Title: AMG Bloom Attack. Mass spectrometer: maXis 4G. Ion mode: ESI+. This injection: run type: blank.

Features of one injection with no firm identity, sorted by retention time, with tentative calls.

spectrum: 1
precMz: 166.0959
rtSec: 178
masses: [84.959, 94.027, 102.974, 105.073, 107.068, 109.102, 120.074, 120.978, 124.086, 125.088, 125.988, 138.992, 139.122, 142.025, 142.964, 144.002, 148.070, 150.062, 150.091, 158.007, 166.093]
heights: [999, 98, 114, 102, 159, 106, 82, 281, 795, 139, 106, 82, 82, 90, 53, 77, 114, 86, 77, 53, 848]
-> Precursor loses C2H2O to 124.086.

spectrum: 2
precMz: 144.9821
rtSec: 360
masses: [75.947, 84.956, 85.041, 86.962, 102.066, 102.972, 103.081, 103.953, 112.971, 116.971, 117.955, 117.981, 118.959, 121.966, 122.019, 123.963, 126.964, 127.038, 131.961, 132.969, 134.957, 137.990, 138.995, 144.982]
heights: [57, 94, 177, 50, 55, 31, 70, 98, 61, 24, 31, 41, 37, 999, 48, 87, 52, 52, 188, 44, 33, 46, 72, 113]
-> Reads as inorganic or metal-containing ion.

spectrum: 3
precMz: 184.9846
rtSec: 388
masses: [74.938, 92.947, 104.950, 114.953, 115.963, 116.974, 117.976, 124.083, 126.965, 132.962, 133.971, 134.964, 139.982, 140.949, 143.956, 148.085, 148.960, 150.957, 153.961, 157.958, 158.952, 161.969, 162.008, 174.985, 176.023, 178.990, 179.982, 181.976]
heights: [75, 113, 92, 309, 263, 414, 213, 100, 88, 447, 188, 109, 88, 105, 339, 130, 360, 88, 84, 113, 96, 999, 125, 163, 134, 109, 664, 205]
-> Reads as inorganic or metal-containing ion.

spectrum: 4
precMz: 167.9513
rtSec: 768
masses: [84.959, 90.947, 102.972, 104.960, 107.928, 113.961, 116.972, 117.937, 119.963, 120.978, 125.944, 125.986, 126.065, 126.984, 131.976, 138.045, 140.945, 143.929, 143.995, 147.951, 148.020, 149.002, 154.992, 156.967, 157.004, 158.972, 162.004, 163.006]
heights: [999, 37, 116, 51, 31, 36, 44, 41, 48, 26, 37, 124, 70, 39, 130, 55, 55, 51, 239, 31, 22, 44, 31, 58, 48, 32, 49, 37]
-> Reads as inorganic or metal-containing ion.
